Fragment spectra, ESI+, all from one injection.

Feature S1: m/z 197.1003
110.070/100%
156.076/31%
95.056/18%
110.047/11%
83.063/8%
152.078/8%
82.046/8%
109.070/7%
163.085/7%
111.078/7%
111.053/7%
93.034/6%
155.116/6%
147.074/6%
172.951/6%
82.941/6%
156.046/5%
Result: Best ion formula, uncertain: C6H14N4NaO2+. This spectrum alone may not be enough to confirm it. Estimated probability 0.64. Elutes at 0.3 min.
Annotated peaks: m/z 95.056 C3H8N2Na+ loss of C3H6N2O2; m/z 110.070 C5H8N3+ loss of CH6NNaO2; m/z 152.078 C5H11N3NaO+ loss of CH3NO; m/z 156.076 C6H10N3O2+ loss of H4NNa
Structure candidates for C6H14N4O2 [M+Na]+, most likely first: Arginine, NC(N)=NCCCC(N)C(=O)O, p=0.10; something else, p=0.90

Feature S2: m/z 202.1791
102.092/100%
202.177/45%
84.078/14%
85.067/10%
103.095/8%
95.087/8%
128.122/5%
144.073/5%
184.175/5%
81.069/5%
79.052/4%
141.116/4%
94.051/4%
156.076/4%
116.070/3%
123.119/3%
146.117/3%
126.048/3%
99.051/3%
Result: Composition C11H24NO2+; not identified further. This scan alone may not settle the call. Estimated probability 0.95. Elutes at 0.3 min.
Annotated peaks: m/z 81.069 C6H9+ loss of C5H15NO2; m/z 102.092 C5H12NO+ loss of C6H12O; m/z 202.177 C11H24NO2+ precursor
Structure candidates for C11H23NO2 [M+H]+, most likely first: 4-Hydroxy-1-(2-hydroxyethyl)-2,2,6,6-tetramethylpiperidine, CC1(C)CC(O)CC(C)(C)N1CCO, p=0.14; something else, p=0.86

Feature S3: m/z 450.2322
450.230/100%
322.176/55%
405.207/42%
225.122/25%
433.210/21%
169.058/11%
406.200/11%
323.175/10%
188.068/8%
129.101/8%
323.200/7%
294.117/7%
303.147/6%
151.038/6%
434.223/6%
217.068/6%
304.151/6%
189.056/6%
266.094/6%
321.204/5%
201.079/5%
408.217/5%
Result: Ion C19H33N5NaO6+, likely [M+Na]+ of C19H33N5O6; structure open. Class: Polypeptides. This scan alone may not settle the call. Estimated probability 0.92. Elutes at 1.2 min.
Annotated peaks: m/z 129.101 C6H13N2O+; m/z 151.038 C8H7O3+; m/z 169.058 C5H10N2NaO3+; m/z 322.176 C16H24N3O4+ loss of C3H9N2NaO2; m/z 405.207 C18H30N4NaO5+ loss of CH3NO; m/z 406.200 C17H29N5NaO5+ loss of C2H4O; m/z 408.217 C17H31N5NaO5+ loss of C2H2O; m/z 450.230 C19H33N5NaO6+ precursor
Structure candidates for C19H33N5O6 [M+Na]+, most likely first: CC(C)CC(NC(=O)C(C)N)C(=O)N1CCCC1C(=O)NC(CCC(N)=O)C(=O)O (in silico), p=0.12; CCC(C)C(NC(=O)C(C)N)C(=O)N1CCCC1C(=O)NC(CCC(N)=O)C(=O)O (in silico), p=0.04; something else, p=0.84

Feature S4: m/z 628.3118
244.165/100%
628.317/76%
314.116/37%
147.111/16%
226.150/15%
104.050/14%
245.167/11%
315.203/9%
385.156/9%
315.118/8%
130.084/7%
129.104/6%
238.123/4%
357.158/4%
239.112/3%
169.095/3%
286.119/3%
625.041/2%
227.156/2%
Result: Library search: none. No confident formula. By mass alone: 147.111 C6H15N2O2+, 104.050 C7H6N+. Elutes at 1.8 min.

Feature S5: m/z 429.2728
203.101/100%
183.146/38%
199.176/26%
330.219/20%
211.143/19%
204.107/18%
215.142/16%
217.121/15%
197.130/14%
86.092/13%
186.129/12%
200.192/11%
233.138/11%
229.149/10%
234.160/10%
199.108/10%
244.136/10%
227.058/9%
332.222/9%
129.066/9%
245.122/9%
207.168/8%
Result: Ion C20H37N4O6+, likely [M+H]+ of C20H36N4O6; structure open. This scan alone may not settle the call. Estimated probability 0.92. Elutes at 2.2 min.
Annotated peaks: m/z 129.066 C5H9N2O2+; m/z 197.130 C15H17+; m/z 203.101 C8H15N2O4+; m/z 207.168 C9H23N2O3+; m/z 211.143 C11H19N2O2+; m/z 215.142 C15H19O+; m/z 217.121 C14H17O2+; m/z 245.122 C9H17N4O4+ loss of C11H20O2

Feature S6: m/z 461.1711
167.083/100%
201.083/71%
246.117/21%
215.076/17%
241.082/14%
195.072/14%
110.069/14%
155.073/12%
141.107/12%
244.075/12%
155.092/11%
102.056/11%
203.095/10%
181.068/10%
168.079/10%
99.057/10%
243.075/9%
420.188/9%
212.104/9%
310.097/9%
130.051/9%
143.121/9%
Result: Ion C18H29N4O8S+, likely [M+H]+ of C18H28N4O8S; structure open. This scan alone may not settle the call. Estimated probability 0.88. Elutes at 2.3 min.
Annotated peaks: m/z 110.069 C5H8N3+; m/z 155.092 C6H11N4O+; m/z 167.083 C5H15N2O2S+; m/z 203.095 C7H15N4OS+; m/z 310.097 C17H16N3OS+ loss of CH13NO7
Structure candidates, most likely first: CSCCC(NC(=O)C1CCC(=O)N1)C(=O)NC(CCC(=O)O)C(=O)NC(C)C(=O)O as [M+H]+ (in silico), p=0.15; CSCCC(NC(=O)C(N)CCC(=O)O)C(=O)NC(CCC(=O)O)C(=O)NC(C)C(=O)O as [M+H-H2O]+ (in silico), p=0.03; something else, p=0.82

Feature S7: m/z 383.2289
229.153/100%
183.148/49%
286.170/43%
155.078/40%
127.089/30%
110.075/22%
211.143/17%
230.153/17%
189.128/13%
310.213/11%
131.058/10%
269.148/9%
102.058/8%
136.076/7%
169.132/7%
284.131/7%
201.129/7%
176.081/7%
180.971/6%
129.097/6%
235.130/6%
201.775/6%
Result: Ion C18H31N4O5+, likely [M+H]+ of C18H30N4O5; structure open. Estimated probability 0.86. Elutes at 2.4 min.
Annotated peaks: m/z 136.076 C8H10NO+; m/z 169.132 C9H17N2O+; m/z 176.081 C9H10N3O+; m/z 183.148 C10H19N2O+; m/z 211.143 C11H19N2O2+ loss of C7H12N2O3; m/z 229.153 C11H21N2O3+ loss of C7H10N2O2; m/z 269.148 C13H21N2O4+ loss of C5H10N2O; m/z 310.213 C16H28N3O3+ loss of C2H3NO2
Structure candidates for C18H30N4O5 [M+H]+, most likely first: CCC(C)C(NC(=O)C1CCCN1C(=O)CNC(=O)C1CCCN1)C(=O)O (in silico), p=0.05; CC(C)CC(NC(=O)C1CCCN1C(=O)CNC(=O)C1CCCN1)C(=O)O (in silico), p=0.04; CCC(C)C(NC(=O)C1CCCN1C(=O)CN)C(=O)N1CCCC1C(=O)O, p=0.04; something else, p=0.87

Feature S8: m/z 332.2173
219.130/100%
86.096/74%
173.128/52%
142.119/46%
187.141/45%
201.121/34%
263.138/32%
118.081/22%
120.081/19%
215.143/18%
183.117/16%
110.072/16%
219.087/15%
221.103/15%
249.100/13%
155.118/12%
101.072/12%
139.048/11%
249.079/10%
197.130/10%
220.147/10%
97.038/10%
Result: Ion C15H30N3O5+, likely [M+H]+ of C15H29N3O5; structure open. Estimated probability 0.91. Elutes at 2.6 min.
Annotated peaks: m/z 86.096 C5H12N+; m/z 97.038 C4H5N2O+; m/z 120.081 C8H10N+; m/z 139.048 C6H7N2O2+ loss of C9H23NO3; m/z 155.118 C8H15N2O+ loss of C7H15NO4; m/z 173.128 C8H17N2O2+ loss of C7H13NO3; m/z 183.117 C14H15+ loss of CH15N3O5; m/z 187.141 C9H19N2O2+ loss of C6H11NO3; m/z 201.121 C9H17N2O3+ loss of C6H13NO2
Structure candidates for C15H29N3O5 [M+H]+, most likely first: Leu-Thr-Val, CC(C)CC(N)C(=O)NC(C(=O)NC(C(=O)O)C(C)C)C(C)O, p=0.07; Ile-Thr-Val, CCC(C)C(N)C(=O)NC(C(=O)NC(C(=O)O)C(C)C)C(C)O, p=0.05; something else, p=0.88

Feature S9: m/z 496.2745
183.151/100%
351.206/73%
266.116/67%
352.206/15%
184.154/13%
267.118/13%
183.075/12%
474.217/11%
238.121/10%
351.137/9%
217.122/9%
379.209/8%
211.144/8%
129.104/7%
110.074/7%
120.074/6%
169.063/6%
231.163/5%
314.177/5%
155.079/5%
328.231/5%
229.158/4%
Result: Ion C23H38N5O7+, likely [M+H]+ of C23H37N5O7; structure open. Class: Polypeptides. Estimated probability 0.95. Elutes at 3.7 min.
Annotated peaks: m/z 169.063 C12H9O+; m/z 183.075 C8H11N2O3+; m/z 211.144 C11H19N2O2+; m/z 217.122 C14H17O2+; m/z 238.121 C16H16NO+; m/z 266.116 C17H16NO2+; m/z 328.231 C15H30N5O3+ loss of C8H8O4; m/z 351.206 C22H27N2O2+ loss of CH11N3O5
Structure candidates for C23H37N5O7 [M+H]+, most likely first: CCC(C)C(NC(=O)C1CCCN1C(=O)CNC(=O)C1CCC(=O)N1)C(=O)NC(C(=O)O)C(C)C (in silico), p=0.15; CC(C)CC(NC(=O)C1CCCN1C(=O)CNC(=O)C1CCC(=O)N1)C(=O)NC(C(=O)O)C(C)C (in silico), p=0.04; something else, p=0.81

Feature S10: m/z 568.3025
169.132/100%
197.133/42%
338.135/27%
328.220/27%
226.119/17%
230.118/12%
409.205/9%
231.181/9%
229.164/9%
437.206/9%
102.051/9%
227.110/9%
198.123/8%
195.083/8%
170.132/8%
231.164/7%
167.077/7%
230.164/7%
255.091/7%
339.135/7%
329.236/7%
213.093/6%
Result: Ion C26H42N5O9+, likely [M+H]+ of C26H41N5O9; structure open. This scan alone may not settle the call. Estimated probability 0.73. Elutes at 3.9 min.
Annotated peaks: m/z 169.132 C9H17N2O+; m/z 197.133 C15H17+; m/z 198.123 C9H16N3O2+; m/z 229.164 C10H21N4O2+; m/z 230.164 C14H20N3+; m/z 328.220 C16H30N3O4+; m/z 339.135 C12H23N2O9+; m/z 409.205 C19H29N4O6+ loss of C7H13NO3; m/z 437.206 C25H29N2O5+ loss of CH13N3O4

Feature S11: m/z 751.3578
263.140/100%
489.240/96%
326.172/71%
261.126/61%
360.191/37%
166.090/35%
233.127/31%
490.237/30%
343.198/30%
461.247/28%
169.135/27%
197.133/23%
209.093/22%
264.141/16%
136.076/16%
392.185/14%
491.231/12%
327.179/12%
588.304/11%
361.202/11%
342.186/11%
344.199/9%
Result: Likely CC(C)C(NC(=O)C1CCCN1C(=O)C(N)Cc1ccc(O)cc1)C(=O)NC(CCC(=O)O)C(=O)N1CCCC1C(=O)NC(Cc1ccccc1)C(=O)O or a close isomer (C38H50N6O10, [M+H]+). Class: Carboxylic acids and derivatives. Estimated probability 0.75. Elutes at 4.3 min.
Annotated peaks: m/z 136.076 C8H10NO+; m/z 233.127 C13H17N2O2+; m/z 261.126 C19H17O+; m/z 263.140 C19H19O+; m/z 326.172 C20H24NO3+; m/z 343.198 C20H27N2O3+; m/z 491.231 C20H35N4O10+; m/z 588.304 C34H42N3O6+ loss of C4H9N3O4
Structure candidates for C38H50N6O10 [M+H]+, most likely first: CC(C)C(NC(=O)C1CCCN1C(=O)C(N)Cc1ccc(O)cc1)C(=O)NC(CCC(=O)O)C(=O)N1CCCC1C(=O)NC(Cc1ccccc1)C(=O)O, p=0.75; something else, p=0.25

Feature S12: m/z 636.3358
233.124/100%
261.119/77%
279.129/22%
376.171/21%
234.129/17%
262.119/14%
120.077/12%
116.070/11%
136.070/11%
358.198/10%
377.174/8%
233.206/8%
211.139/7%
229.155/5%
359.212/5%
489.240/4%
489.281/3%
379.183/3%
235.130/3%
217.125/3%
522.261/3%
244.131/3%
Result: Best ion formula, uncertain: C34H46N5O7+. Estimated probability 0.59. Elutes at 4.4 min.
Annotated peaks: m/z 116.070 C5H10NO2+; m/z 136.070 C3H10N3O3+; m/z 211.139 C6H19N4O4+; m/z 233.124 C8H17N4O4+; m/z 279.129 C9H19N4O6+; m/z 359.212 C24H27N2O+
Structure candidates for C34H45N5O7 [M+H]+, most likely first: CCC(C)C(NC(=O)C1CCCN1C(=O)C(N)Cc1ccc(O)cc1)C(=O)N1CCCC1C(=O)NC(Cc1ccccc1)C(=O)O, p=0.19; CCC(C)C(NC(=O)C1CCCN1C(=O)C(Cc1ccccc1)NC(=O)C1CCCN1C(=O)C(N)Cc1ccc(O)cc1)C(=O)O, p=0.05; something else, p=0.76

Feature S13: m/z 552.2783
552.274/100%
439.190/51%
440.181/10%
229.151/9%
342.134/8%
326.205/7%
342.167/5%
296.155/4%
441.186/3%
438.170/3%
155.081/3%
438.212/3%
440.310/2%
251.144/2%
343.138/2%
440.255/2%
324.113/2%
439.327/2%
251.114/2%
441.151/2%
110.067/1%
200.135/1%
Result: Ion C27H39N5NaO6+, likely [M+Na]+ of C27H39N5O6; structure open. Class: Polypeptides. This scan alone may not settle the call. Estimated probability 0.93. Elutes at 4.4 min.
Annotated peaks: m/z 251.144 C10H20N4NaO2+; m/z 438.170 C20H25N5NaO5+ loss of C7H14O; m/z 439.190 C21H28N4NaO5+ loss of C6H11NO; m/z 552.274 C27H39N5NaO6+ precursor
Structure candidates for C27H39N5O6 [M+Na]+, most likely first: CCC(C)C(NC(=O)C1CCCN1C(=O)C(Cc1ccccc1)NC(=O)C1CCCN1C(=O)CN)C(=O)O, p=0.43; CC(C)CC(NC(=O)C1CCCN1C(=O)C(Cc1ccccc1)NC(=O)C1CCCN1C(=O)CN)C(=O)O, p=0.10; something else, p=0.47

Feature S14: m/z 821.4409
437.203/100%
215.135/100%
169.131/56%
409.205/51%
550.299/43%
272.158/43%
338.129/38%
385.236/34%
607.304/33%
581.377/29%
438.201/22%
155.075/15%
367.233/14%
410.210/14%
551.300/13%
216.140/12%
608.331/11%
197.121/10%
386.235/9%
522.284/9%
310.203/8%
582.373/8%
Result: Ion C38H61N8O12+, likely [M+H]+ of C38H60N8O12; structure open. Estimated probability 0.89. Elutes at 4.4 min.
Annotated peaks: m/z 310.203 C18H24N5+
Structure candidates for C38H60N8O12 [M+H]+, most likely first: CC(C)CC(NC(=O)C(NC(=O)C1CCCN1C(=O)C(CCC(=O)O)NC(=O)C1CCC(=O)N1)C(C)C)C(=O)NCC(=O)N1CCCC1C(=O)NC(C(=O)O)C(C)C (in silico), p=0.20; something else, p=0.80

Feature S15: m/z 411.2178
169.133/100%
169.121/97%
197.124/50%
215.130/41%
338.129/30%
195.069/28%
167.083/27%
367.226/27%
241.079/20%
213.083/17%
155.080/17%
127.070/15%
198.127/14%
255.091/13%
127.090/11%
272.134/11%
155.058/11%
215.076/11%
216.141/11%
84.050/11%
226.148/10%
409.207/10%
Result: [M+H]+ of C23H27FN4O2, probably Famitinib, CCN(CC)CCN1CCc2[nH]c(C=C3C(=O)Nc4ccc(F)cc43)c(C)c2C1=O. Estimated probability 0.83. Elutes at 4.4 min.
Annotated peaks: m/z 127.090 C8H12F+; m/z 155.080 C7H11N2O2+; m/z 169.121 C10H17O2+; m/z 169.133 C9H17N2O+; m/z 255.091 C15H12FN2O+ loss of C8H16N2O; m/z 338.129 C19H17FN3O2+ from *CCN1CCc2[nH]c(C=C3C(=O)Nc4ccc(F)cc43)c(C)c2C1=O; m/z 367.226 C22H28FN4+ loss of CO2
Structure candidates for C23H27FN4O2 [M+H]+, most likely first: Famitinib, CCN(CC)CCN1CCc2[nH]c(C=C3C(=O)Nc4ccc(F)cc43)c(C)c2C1=O, p=0.83; something else, p=0.17

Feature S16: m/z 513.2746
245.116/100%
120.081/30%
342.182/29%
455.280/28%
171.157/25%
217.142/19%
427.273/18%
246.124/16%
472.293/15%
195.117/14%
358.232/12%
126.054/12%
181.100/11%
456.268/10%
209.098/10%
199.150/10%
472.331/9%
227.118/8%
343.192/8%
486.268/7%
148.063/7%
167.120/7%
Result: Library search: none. No confident formula. Neutral losses: C3H2O3 to 427.273. By mass alone: 120.081 C8H10N+. Possible markers: 120.081 (phenylalanine immonium). Elutes at 4.6 min.

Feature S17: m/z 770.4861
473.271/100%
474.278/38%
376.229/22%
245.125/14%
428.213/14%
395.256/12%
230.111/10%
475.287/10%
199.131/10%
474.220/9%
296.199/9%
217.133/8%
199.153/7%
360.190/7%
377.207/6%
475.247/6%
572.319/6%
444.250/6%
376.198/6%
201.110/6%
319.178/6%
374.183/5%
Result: Best ion formula, uncertain: C40H64N7O8+. This scan alone may not settle the call. Estimated probability 0.69. Elutes at 5.2 min.
Annotated peaks: m/z 199.131 C11H19O3+; m/z 217.133 C13H17N2O+; m/z 230.111 C9H16N3O4+; m/z 296.199 C20H26NO+; m/z 319.178 C21H23N2O+; m/z 374.183 C23H24N3O2+; m/z 474.220 C24H32N3O7+
Structure candidates for C40H63N7O8 [M+H]+, most likely first: CC(C)CC(NC(=O)C(Cc1ccccc1)NC(=O)C1CCCN1C(=O)C1CCCN1C(=O)C(NC(=O)C(NC(=O)C(N)C(C)C)C(C)C)C(C)C)C(=O)O (in silico), p=0.10; something else, p=0.90

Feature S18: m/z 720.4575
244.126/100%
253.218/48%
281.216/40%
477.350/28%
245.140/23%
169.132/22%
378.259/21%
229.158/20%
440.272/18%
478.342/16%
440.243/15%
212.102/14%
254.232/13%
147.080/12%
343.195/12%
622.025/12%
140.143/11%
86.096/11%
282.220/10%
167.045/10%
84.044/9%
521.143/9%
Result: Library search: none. No confident formula. By mass alone: 140.143 C9H18N+, 86.096 C5H12N+, 84.044 C4H6NO+. Elutes at 5.4 min.

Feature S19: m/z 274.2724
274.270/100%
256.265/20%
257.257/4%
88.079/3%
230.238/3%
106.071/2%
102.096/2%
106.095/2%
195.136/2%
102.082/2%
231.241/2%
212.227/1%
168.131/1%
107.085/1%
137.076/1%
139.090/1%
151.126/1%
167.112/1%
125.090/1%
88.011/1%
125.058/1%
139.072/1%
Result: Composition C16H36NO2+; not identified further. This scan alone may not settle the call. Elutes at 6.0 min.

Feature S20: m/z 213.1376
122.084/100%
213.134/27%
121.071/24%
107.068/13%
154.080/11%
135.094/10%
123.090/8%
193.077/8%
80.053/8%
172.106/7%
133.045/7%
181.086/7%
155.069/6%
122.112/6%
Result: Ion C14H17N2+, likely [M+H]+ of C14H16N2; structure open. This scan alone may not settle the call. Estimated probability 0.93. Elutes at 6.0 min.
Structure candidates for C14H16N2 [M+H]+, most likely first: 3,5-dimethyl-2-(2-phenylethyl)pyrazine, Cc1cnc(CCc2ccccc2)c(C)n1, p=0.08; 2,5-dimethyl-3-(2-phenylethyl)pyrazine, Cc1cnc(C)c(CCc2ccccc2)n1 (in silico), p=0.03; something else, p=0.89

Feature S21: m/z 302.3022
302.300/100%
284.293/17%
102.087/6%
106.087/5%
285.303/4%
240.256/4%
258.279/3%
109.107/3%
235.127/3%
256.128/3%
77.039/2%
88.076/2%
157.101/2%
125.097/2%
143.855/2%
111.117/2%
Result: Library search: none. No confident formula. By mass alone: 88.076 C4H10NO+, 77.039 C6H5+. Elutes at 6.1 min.

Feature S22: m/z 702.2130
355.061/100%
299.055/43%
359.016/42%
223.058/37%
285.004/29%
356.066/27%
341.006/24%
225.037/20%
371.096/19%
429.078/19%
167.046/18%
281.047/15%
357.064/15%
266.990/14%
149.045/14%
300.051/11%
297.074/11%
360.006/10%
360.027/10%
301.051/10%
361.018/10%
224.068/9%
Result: Reads as siloxane background ion. This scan alone may not settle the call. Estimated probability 0.93. Elutes at 6.5 min.

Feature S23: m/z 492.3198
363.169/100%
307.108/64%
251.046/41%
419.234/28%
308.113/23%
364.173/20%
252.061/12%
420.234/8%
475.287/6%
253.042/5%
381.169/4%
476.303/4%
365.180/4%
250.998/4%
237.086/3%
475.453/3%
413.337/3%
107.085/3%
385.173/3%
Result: [M+NH4]+ of C28H43O4P; best candidate, uncertain: bis(2,4-ditert-butylphenyl) hydrogen phosphate, CC(C)(C)c1ccc(OP(=O)(O)Oc2ccc(C(C)(C)C)cc2C(C)(C)C)c(C(C)(C)C)c1. Class: Organic phosphoric acids and derivatives. Estimated probability 0.62. Elutes at 6.7 min.
Annotated peaks: m/z 307.108 C16H20O4P+ loss of C12H27N; m/z 363.169 C20H28O4P+ loss of C8H19N; m/z 419.234 C24H36O4P+ loss of C4H11N
Structure candidates for C28H43O4P [M+NH4]+, most likely first: bis(2,4-ditert-butylphenyl) hydrogen phosphate, CC(C)(C)c1ccc(OP(=O)(O)Oc2ccc(C(C)(C)C)cc2C(C)(C)C)c(C(C)(C)C)c1, p=0.62; bis(2,6-ditert-butylphenyl) hydrogen phosphate, CC(C)(C)c1cccc(C(C)(C)C)c1OP(=O)(O)Oc1c(C(C)(C)C)cccc1C(C)(C)C, p=0.04; bis(3,5-ditert-butylphenyl) hydrogen phosphate, CC(C)(C)c1cc(OP(=O)(O)Oc2cc(C(C)(C)C)cc(C(C)(C)C)c2)cc(C(C)(C)C)c1, p=0.03; something else, p=0.31

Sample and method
Source: Staphylococcus aureus
Mass spectrometer: impact
Sample: medium: RPMI + 10% LB; method: positive polarity, MS2; time: 3.75 h; strain: D712
Data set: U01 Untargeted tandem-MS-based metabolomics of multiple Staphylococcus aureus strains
